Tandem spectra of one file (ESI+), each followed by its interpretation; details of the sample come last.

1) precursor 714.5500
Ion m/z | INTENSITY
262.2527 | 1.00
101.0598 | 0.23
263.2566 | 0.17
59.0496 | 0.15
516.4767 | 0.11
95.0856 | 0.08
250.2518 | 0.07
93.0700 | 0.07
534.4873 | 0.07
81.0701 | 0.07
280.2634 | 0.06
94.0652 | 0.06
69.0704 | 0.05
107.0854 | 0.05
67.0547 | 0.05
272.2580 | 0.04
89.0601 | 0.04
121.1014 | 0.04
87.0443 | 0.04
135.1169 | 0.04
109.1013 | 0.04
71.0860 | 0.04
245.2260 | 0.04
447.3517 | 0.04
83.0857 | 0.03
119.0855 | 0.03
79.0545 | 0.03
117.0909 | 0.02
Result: Tentatively the lipid HexCer 34:2;O3 (C40H75NO9, [M+H]+). (p = 0.63). RT 5.8 min.
Fragment ions: 59.0496 = C3H7O+ | 67.0547 = C5H7+ | 69.0704 = C5H9+ | 81.0701 = C6H9+ | 87.0443 = C4H7O2+ | 93.0700 = C7H9+ | 94.0652 = C6H8N+ | 95.0856 = C7H11+ | 101.0598 = C5H9O2+ | 107.0854 = C8H11+ | 121.1014 = C9H13+ | 135.1169 = C10H15+ | 250.2518 = C17H32N+ | 262.2527 = C18H32N+ | 272.2580 = C16H34NO2+ | 280.2634 = C18H34NO+ | 516.4767 = C34H62NO2+ | 534.4873 = C34H64NO3+

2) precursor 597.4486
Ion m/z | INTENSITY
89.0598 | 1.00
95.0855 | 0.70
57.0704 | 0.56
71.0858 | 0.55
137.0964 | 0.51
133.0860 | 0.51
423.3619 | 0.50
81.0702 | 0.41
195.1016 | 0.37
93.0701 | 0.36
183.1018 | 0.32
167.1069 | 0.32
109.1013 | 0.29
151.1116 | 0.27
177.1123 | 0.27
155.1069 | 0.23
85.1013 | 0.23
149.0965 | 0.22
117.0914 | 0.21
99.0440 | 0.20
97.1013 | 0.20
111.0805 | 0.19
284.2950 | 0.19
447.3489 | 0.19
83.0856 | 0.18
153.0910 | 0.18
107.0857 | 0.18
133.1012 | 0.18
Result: Tentative composition C36H62NaO5+. Another ion of the same compound would help confirm this. (p = 0.53). RT 5.8 min.
Fragment ions: 57.0704 = C4H9+ | 71.0858 = C5H11+ | 81.0702 = C6H9+ | 83.0856 = C6H11+ | 85.1013 = C6H13+ | 93.0701 = C7H9+ | 95.0855 = C7H11+ | 97.1013 = C7H13+ | 99.0440 = C5H7O2+ | 107.0857 = C8H11+ | 109.1013 = C8H13+ | 111.0805 = C7H11O+ | 117.0914 = C6H13O2+ | 133.1012 = C10H13+ | 137.0964 = C9H13O+ | 149.0965 = C10H13O+ | 151.1116 = C10H15O+ | 153.0910 = C9H13O2+ | 155.1069 = C9H15O2+ | 167.1069 = C10H15O2+ | 183.1018 = C10H15O3+ | 195.1016 = C11H15O3+ | 447.3489 = C28H47O4+

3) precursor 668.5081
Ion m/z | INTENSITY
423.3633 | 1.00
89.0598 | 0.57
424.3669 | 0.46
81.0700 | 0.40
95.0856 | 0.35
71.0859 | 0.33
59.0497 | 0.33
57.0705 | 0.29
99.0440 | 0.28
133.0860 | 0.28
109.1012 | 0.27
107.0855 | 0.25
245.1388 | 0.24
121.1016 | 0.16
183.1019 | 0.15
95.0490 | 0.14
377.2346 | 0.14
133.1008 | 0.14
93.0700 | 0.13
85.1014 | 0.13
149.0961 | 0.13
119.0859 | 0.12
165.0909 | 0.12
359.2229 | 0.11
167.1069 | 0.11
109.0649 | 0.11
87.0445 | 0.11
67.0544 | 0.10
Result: Low-mass fragments fit 133.1008 C10H13+, 121.1016 C9H13+, 119.0859 C9H11+, 109.1012 C8H13+, 107.0855 C8H11+, 95.0856 C7H11+, 93.0700 C7H9+, 89.0598 C4H9O2+, 87.0445 C4H7O2+, 85.1014 C6H13+, 81.0700 C6H9+, 71.0859 C5H11+, 67.0544 C5H7+, 59.0497 C3H7O+, 57.0705 C4H9+. Often a marker: 89.0598 (polyethylene glycol unit); isomers are possible. No confident formula. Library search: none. RT 5.8 min.

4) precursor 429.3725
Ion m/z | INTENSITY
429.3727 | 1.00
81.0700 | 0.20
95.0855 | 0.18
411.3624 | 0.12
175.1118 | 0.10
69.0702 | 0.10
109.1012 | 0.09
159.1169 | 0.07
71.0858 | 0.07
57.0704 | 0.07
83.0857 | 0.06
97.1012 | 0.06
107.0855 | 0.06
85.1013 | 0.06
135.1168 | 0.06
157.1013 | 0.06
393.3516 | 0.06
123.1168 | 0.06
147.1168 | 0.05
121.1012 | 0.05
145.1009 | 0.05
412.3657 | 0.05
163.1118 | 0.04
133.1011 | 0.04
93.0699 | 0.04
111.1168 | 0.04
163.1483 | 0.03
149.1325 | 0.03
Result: [M+H]+ of C29H48O2; a weak lead is CCC(CCC(C)C1CCC2C3C(=O)C=C4CC(O)CCC4(C)C3CCC12C)C(C)C or something close to it. Likely class: Steroids and steroid derivatives. (p = 0.50). RT 5.9 min.
Chance of each structure for C29H48O2 [M+H]+: CCC(CCC(C)C1CCC2C3C(=O)C=C4CC(O)CCC4(C)C3CCC12C)C(C)C, p=0.24 | 6alpha-hydroxystigmast-4-en-3-one, CCC(CCC(C)C1CCC2C3CC(O)C4=CC(=O)CCC4(C)C3CCC12C)C(C)C, p=0.10 | CCC(CCC(C)C1CCC2C3C(C=O)=C4CC(O)CCC4(C)C3CCC12C)C(C)C, p=0.05 | none of these, p=0.61
Fragment ions: 57.0704 = C4H9+ | 69.0702 = C5H9+ | 71.0858 = C5H11+ | 81.0700 = C6H9+ | 83.0857 = C6H11+ | 85.1013 = C6H13+ | 93.0699 = C7H9+ | 95.0855 = C7H11+ | 97.1012 = C7H13+ | 107.0855 = C8H11+ | 109.1012 = C8H13+ | 111.1168 = C8H15+ | 121.1012 = C9H13+ | 123.1168 = C9H15+ | 133.1011 = C10H13+ | 135.1168 = C10H15+ | 145.1009 = C11H13+ | 147.1168 = C11H15+ | 149.1325 = C11H17+ | 157.1013 = C12H13+ | 159.1169 = C12H15+ | 163.1118 = C11H15O+ | 163.1483 = C12H19+ | 175.1118 = C12H15O+ | 393.3516 = C29H45+ (loss of 2 H2O) | 411.3624 = C29H47O+ (loss of H2O) | 429.3727 = C29H49O2+ (precursor)

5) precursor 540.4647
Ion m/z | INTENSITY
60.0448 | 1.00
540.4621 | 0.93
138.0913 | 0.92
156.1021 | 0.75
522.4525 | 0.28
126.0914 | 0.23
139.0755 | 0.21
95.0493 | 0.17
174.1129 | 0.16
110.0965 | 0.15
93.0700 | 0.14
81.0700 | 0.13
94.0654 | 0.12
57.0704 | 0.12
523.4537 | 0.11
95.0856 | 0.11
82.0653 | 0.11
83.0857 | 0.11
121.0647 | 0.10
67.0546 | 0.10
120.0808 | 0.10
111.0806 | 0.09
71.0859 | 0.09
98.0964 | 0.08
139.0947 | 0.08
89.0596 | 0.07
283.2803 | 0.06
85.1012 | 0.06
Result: Tentative composition C32H62NO5+. Another ion of the same compound would help confirm this. (p = 0.52). RT 5.9 min.
Fragment ions: 57.0704 = C4H9+ | 67.0546 = C5H7+ | 71.0859 = C5H11+ | 81.0700 = C6H9+ | 83.0857 = C6H11+ | 85.1012 = C6H13+ | 93.0700 = C7H9+ | 95.0493 = C6H7O+ | 95.0856 = C7H11+ | 111.0806 = C7H11O+ | 121.0647 = C8H9O+ | 139.0755 = C8H11O2+ | 156.1021 = C8H14NO2+ | 174.1129 = C8H16NO3+ | 522.4525 = C32H60NO4+ (loss of H2O) | 540.4621 = C32H62NO5+ (precursor)

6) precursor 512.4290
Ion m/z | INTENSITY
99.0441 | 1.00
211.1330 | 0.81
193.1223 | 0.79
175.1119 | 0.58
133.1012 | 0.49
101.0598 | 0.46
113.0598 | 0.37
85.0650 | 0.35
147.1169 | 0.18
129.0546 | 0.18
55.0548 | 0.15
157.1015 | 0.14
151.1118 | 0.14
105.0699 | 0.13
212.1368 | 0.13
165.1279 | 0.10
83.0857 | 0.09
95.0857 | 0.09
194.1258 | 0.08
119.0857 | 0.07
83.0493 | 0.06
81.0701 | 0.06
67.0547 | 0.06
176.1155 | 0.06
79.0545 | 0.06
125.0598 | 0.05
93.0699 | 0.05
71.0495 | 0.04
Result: Ion C30H58NO5+, likely [M+NH4]+ of C30H54O5; structure open. (p = 0.77). RT 5.9 min.
Fragment ions: 55.0548 = C4H7+ | 67.0547 = C5H7+ | 71.0495 = C4H7O+ | 79.0545 = C6H7+ | 81.0701 = C6H9+ | 83.0493 = C5H7O+ | 83.0857 = C6H11+ | 85.0650 = C5H9O+ | 93.0699 = C7H9+ | 95.0857 = C7H11+ | 99.0441 = C5H7O2+ | 101.0598 = C5H9O2+ | 105.0699 = C8H9+ | 113.0598 = C6H9O2+ | 119.0857 = C9H11+ | 125.0598 = C7H9O2+ | 129.0546 = C6H9O3+ | 133.1012 = C10H13+ | 147.1169 = C11H15+ | 151.1118 = C10H15O+ | 157.1015 = C12H13+ | 165.1279 = C11H17O+ | 175.1119 = C12H15O+ | 193.1223 = C12H17O2+ | 211.1330 = C12H19O3+

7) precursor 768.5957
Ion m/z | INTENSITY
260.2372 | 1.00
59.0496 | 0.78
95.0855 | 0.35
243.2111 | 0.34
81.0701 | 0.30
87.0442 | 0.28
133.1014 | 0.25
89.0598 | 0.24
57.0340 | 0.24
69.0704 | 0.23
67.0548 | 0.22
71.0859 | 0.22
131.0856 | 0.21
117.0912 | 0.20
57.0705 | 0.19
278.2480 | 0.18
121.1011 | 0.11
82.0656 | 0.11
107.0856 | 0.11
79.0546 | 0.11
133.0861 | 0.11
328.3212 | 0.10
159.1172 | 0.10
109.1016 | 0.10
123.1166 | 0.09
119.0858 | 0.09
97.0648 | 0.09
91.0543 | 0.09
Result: Low-mass fragments fit 159.1172 C12H15+, 133.1014 C10H13+, 131.0856 C10H11+, 123.1166 C9H15+, 121.1011 C9H13+, 119.0858 C9H11+, 109.1016 C8H13+, 107.0856 C8H11+, 95.0855 C7H11+, 91.0543 C7H7+, 89.0598 C4H9O2+, 87.0442 C4H7O2+, 82.0656 C5H8N+, 81.0701 C6H9+, 79.0546 C6H7+, 71.0859 C5H11+, 69.0704 C5H9+, 67.0548 C5H7+, 59.0496 C3H7O+, 57.0705 C4H9+, 57.0340 C3H5O+. Often a marker: 89.0598 (polyethylene glycol unit); isomers are possible. No confident formula. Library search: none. RT 5.9 min.

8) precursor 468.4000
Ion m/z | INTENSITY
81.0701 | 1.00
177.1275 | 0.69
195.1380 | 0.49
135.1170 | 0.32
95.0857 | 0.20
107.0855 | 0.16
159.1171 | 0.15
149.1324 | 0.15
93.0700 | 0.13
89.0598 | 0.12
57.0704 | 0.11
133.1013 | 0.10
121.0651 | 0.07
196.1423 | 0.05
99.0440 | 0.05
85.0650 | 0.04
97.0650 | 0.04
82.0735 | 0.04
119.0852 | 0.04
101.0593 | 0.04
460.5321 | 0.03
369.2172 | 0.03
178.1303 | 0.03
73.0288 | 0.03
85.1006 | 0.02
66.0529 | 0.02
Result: Low-mass fragments fit 159.1171 C12H15+, 149.1324 C11H17+, 135.1170 C10H15+, 133.1013 C10H13+, 107.0855 C8H11+, 95.0857 C7H11+, 93.0700 C7H9+, 89.0598 C4H9O2+, 81.0701 C6H9+, 57.0704 C4H9+. No confident formula. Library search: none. RT 5.9 min.

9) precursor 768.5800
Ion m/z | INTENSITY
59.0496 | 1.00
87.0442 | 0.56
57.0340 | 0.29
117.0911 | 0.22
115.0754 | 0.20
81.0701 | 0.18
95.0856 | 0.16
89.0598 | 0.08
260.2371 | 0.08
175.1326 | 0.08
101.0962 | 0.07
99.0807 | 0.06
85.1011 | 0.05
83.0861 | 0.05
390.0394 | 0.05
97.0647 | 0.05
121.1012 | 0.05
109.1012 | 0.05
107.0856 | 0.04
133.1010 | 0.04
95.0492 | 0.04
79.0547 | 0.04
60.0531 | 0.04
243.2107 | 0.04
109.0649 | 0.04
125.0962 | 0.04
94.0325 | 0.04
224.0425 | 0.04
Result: Low-mass fragments fit 99.0807 C6H11O+, 95.0856 C7H11+, 89.0598 C4H9O2+, 87.0442 C4H7O2+, 85.1011 C6H13+, 83.0861 C6H11+, 81.0701 C6H9+, 59.0496 C3H7O+, 57.0340 C3H5O+. No confident formula. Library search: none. RT 5.9 min.

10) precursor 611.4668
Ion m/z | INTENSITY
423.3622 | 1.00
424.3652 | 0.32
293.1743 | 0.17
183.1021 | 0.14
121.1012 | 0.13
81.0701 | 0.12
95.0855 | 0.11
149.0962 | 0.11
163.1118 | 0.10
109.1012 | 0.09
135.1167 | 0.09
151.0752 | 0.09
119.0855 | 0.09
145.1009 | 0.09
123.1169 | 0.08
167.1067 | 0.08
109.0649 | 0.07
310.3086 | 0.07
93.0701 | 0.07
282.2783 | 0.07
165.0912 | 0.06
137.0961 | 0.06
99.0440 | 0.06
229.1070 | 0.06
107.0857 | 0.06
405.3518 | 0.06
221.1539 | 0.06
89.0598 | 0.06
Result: Tentative composition C39H63O5+. This spectrum alone may not be enough to confirm it. (p = 0.61). RT 5.9 min.
Fragment ions: 81.0701 = C6H9+ | 93.0701 = C7H9+ | 95.0855 = C7H11+ | 99.0440 = C5H7O2+ | 107.0857 = C8H11+ | 109.0649 = C7H9O+ | 109.1012 = C8H13+ | 119.0855 = C9H11+ | 121.1012 = C9H13+ | 123.1169 = C9H15+ | 135.1167 = C10H15+ | 137.0961 = C9H13O+ | 145.1009 = C11H13+ | 149.0962 = C10H13O+ | 151.0752 = C9H11O2+ | 163.1118 = C11H15O+ | 165.0912 = C10H13O2+ | 167.1067 = C10H15O2+ | 183.1021 = C10H15O3+ | 221.1539 = C14H21O2+ | 229.1070 = C11H17O5+ | 293.1743 = C17H25O4+ | 405.3518 = C30H45+ | 423.3622 = C30H47O+

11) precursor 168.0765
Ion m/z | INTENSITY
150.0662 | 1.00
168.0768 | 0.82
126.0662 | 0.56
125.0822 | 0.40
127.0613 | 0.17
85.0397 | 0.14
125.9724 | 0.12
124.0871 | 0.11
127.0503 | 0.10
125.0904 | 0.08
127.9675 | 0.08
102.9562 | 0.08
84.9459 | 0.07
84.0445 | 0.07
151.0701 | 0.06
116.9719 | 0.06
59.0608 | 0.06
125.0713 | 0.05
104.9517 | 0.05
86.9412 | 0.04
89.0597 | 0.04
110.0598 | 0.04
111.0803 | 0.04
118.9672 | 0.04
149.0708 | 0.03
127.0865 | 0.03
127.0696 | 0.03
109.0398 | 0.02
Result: Ion C7H10N3O2+, likely [M+H]+ of C7H9N3O2; structure open. (p = 0.86). RT 5.9 min.
Fragment ions: 59.0608 = C2H7N2+ | 84.0445 = C4H6NO+ (loss of C3H4N2O) | 85.0397 = C3H5N2O+ (loss of C4H5NO) | 124.0871 = C6H10N3+ (loss of CO2) | 125.0713 = C6H9N2O+ (loss of HNCO) | 126.0662 = C5H8N3O+ (loss of C2H2O) | 127.0503 = C5H7N2O2+ (loss of C2H3N) | 150.0662 = C7H8N3O+ (loss of H2O) | 168.0768 = C7H10N3O2+ (precursor)

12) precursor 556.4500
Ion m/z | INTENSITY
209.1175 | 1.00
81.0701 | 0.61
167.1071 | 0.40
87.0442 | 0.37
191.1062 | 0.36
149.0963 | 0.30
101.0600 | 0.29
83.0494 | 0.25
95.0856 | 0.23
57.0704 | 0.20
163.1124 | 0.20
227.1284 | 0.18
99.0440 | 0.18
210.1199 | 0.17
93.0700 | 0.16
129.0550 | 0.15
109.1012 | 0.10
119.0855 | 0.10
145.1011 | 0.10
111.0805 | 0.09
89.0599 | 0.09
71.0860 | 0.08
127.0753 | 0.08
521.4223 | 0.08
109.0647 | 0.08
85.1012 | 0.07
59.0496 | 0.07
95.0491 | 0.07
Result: Low-mass fragments fit 163.1124 C11H15O+, 145.1011 C11H13+, 129.0550 C6H9O3+, 119.0855 C9H11+, 109.1012 C8H13+, 95.0856 C7H11+, 93.0700 C7H9+, 89.0599 C4H9O2+, 87.0442 C4H7O2+, 85.1012 C6H13+, 83.0494 C5H7O+, 81.0701 C6H9+, 71.0860 C5H11+, 59.0496 C3H7O+, 57.0704 C4H9+. Tentative formulas, best first: C32H63NO4P+ 0.09. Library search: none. RT 5.9 min.

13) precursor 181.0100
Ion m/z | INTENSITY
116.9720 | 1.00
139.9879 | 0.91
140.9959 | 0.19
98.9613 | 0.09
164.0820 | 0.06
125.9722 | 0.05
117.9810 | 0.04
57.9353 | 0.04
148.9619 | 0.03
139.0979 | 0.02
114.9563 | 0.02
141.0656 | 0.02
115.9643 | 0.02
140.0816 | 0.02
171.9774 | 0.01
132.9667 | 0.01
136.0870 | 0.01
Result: Likely inorganic or metal-containing ion. A better scan would help confirm this. (p = 0.77). RT 6.0 min.

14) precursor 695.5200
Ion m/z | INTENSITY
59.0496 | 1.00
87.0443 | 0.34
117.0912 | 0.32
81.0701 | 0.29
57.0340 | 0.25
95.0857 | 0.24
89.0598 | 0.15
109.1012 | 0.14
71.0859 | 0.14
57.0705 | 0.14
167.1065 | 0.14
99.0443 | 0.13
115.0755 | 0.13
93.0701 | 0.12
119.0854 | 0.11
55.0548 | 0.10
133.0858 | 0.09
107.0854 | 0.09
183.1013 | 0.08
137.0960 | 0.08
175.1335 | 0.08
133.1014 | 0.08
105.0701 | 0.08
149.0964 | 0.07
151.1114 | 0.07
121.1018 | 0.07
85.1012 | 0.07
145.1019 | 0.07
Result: Low-mass fragments fit 145.1019 C11H13+, 133.1014 C10H13+, 121.1018 C9H13+, 119.0854 C9H11+, 109.1012 C8H13+, 107.0854 C8H11+, 105.0701 C8H9+, 95.0857 C7H11+, 93.0701 C7H9+, 89.0598 C4H9O2+, 87.0443 C4H7O2+, 85.1012 C6H13+, 81.0701 C6H9+, 71.0859 C5H11+, 59.0496 C3H7O+, 57.0705 C4H9+, 57.0340 C3H5O+, 55.0548 C4H7+. Tentative formulas, best first: C39H71N2O8+ 0.12. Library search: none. RT 6.0 min.

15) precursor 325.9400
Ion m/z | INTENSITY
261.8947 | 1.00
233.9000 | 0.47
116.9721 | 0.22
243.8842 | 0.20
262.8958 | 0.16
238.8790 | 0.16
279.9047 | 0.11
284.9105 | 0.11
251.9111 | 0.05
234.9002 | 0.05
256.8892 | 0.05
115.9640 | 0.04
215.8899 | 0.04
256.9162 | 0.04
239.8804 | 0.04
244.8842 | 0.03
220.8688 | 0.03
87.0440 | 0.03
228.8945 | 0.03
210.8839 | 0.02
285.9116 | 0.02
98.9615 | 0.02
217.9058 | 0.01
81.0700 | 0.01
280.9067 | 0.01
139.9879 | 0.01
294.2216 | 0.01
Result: Likely inorganic or metal-containing ion. (p = 0.80). RT 6.0 min.

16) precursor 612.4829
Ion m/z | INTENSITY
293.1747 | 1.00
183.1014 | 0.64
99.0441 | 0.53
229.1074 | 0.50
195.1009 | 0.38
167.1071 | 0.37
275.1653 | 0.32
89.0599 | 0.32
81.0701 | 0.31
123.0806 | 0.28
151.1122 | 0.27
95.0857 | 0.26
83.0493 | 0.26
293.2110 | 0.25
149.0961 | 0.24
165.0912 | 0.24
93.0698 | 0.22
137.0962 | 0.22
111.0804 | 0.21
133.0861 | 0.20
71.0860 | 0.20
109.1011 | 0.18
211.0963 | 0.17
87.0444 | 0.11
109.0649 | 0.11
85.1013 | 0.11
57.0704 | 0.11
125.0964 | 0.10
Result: Ion C35H66NO7+, likely [M+NH4]+ of C35H62O7; structure open. A better scan would help confirm this. (p = 0.77). RT 6.0 min.
Fragment ions: 57.0704 = C4H9+ | 71.0860 = C5H11+ | 81.0701 = C6H9+ | 83.0493 = C5H7O+ | 85.1013 = C6H13+ | 87.0444 = C4H7O2+ | 93.0698 = C7H9+ | 95.0857 = C7H11+ | 99.0441 = C5H7O2+ | 109.0649 = C7H9O+ | 109.1011 = C8H13+ | 111.0804 = C7H11O+ | 123.0806 = C8H11O+ | 125.0964 = C8H13O+ | 137.0962 = C9H13O+ | 149.0961 = C10H13O+ | 151.1122 = C10H15O+ | 165.0912 = C10H13O2+ | 167.1071 = C10H15O2+ | 183.1014 = C10H15O3+ | 195.1009 = C11H15O3+ | 211.0963 = C11H15O4+ | 229.1074 = C11H17O5+ | 275.1653 = C17H23O3+ | 293.1747 = C17H25O4+ | 293.2110 = C18H29O3+

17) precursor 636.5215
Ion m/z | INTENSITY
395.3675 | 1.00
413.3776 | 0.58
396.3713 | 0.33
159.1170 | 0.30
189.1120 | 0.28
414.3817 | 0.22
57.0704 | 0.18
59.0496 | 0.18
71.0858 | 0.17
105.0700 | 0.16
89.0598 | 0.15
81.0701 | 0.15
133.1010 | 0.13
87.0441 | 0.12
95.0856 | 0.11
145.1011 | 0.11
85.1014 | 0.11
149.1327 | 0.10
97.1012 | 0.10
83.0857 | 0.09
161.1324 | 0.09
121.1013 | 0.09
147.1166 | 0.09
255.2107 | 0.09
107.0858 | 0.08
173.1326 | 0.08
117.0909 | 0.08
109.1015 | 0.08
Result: Tentative composition C38H70NO6+. (p = 0.81). RT 6.0 min.
Fragment ions: 57.0704 = C4H9+ | 59.0496 = C3H7O+ | 71.0858 = C5H11+ | 81.0701 = C6H9+ | 83.0857 = C6H11+ | 85.1014 = C6H13+ | 87.0441 = C4H7O2+ | 95.0856 = C7H11+ | 97.1012 = C7H13+ | 105.0700 = C8H9+ | 107.0858 = C8H11+ | 109.1015 = C8H13+ | 117.0909 = C6H13O2+ | 121.1013 = C9H13+ | 133.1010 = C10H13+ | 145.1011 = C11H13+ | 147.1166 = C11H15+ | 149.1327 = C11H17+ | 159.1170 = C12H15+ | 161.1324 = C12H17+ | 173.1326 = C13H17+ | 189.1120 = C9H17O4+ | 255.2107 = C19H27+ | 413.3776 = C29H49O+

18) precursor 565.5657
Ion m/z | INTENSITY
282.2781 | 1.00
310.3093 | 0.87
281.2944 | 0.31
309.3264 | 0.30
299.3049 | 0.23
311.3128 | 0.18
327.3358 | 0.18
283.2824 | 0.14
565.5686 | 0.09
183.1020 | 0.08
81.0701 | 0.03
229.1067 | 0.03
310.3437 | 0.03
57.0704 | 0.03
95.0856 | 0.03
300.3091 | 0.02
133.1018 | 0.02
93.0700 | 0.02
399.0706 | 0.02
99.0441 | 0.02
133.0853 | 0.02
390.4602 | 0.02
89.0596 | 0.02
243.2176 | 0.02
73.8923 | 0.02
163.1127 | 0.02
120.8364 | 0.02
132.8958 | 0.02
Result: [M+H]+ of C36H72N2O2; probably N-[2-(hexadecanoylamino)ethyl]octadecanamide, CCCCCCCCCCCCCCCCCC(=O)NCCNC(=O)CCCCCCCCCCCCCCC or a near isomer. Likely class: Fatty Acyls. (p = 0.73). RT 6.0 min.
Chance of each structure for C36H72N2O2 [M+H]+: N-[2-(hexadecanoylamino)ethyl]octadecanamide, CCCCCCCCCCCCCCCCCC(=O)NCCNC(=O)CCCCCCCCCCCCCCC, p=0.73 | none of these, p=0.27
Fragment ions: 281.2944 = C18H37N2+ | 282.2781 = C18H36NO+ | 299.3049 = C18H39N2O+ | 309.3264 = C20H41N2+ | 310.3093 = C20H40NO+ | 327.3358 = C20H43N2O+ | 565.5686 = C36H73N2O2+ (precursor)

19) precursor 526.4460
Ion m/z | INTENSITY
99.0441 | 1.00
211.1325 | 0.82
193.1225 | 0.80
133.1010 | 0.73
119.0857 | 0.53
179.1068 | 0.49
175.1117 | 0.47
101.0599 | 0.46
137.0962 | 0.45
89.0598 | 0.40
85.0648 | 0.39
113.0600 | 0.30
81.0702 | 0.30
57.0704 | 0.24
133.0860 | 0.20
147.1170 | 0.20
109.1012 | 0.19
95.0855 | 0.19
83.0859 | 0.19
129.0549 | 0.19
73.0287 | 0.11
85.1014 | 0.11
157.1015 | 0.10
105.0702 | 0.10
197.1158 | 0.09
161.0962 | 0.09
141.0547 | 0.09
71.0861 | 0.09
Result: Low-mass fragments fit 157.1015 C12H13+, 147.1170 C11H15+, 133.1010 C10H13+, 119.0857 C9H11+, 113.0600 C6H9O2+, 109.1012 C8H13+, 105.0702 C8H9+, 95.0855 C7H11+, 89.0598 C4H9O2+, 85.1014 C6H13+, 83.0859 C6H11+, 81.0702 C6H9+, 73.0287 C3H5O2+, 71.0861 C5H11+, 57.0704 C4H9+. Often a marker: 89.0598 (polyethylene glycol unit); isomers are possible. No confident formula. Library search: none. RT 6.1 min.

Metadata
Source: Homo sapiens
Instrument: Q Exactive
Sample: extract: ethanol-water (9:1); time: day 2; material: arm skin swab; method: C18 reverse phase, positive ESI, Q Exactive
Accession: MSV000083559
